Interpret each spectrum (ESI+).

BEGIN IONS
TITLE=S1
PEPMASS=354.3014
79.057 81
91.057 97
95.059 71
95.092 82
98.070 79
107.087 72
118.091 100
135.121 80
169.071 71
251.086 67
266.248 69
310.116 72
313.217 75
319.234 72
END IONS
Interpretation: Tentative composition C21H40NO3+. A better scan would help confirm this. Much of the strong signal is not assigned to this ion. Retention 466 s.

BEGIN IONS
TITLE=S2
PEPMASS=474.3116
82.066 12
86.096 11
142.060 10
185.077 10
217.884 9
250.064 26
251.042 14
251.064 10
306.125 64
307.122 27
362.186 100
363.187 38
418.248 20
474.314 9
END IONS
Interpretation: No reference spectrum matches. Formula: undetermined. Neutral losses: C4H8 to 418.248. Fragments with one fitting formula: 86.096 C5H12N+, 82.066 C5H8N+. Retention 526 s.

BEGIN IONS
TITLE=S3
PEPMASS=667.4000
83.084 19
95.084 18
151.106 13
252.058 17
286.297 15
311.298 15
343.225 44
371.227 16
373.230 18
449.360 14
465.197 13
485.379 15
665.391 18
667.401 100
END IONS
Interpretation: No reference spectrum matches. Formula: undetermined. Fragments with one fitting formula: 151.106 C5H15N2O3+. Retention 809 s.

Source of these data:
Source given for the study: environmental samples
MS platform: maXis
Preparation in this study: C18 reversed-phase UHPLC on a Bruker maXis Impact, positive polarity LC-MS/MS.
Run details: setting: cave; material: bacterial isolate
Title: Cave Bacteria Metabolic Profiling
Keywords: Cave Bacteria
MassIVE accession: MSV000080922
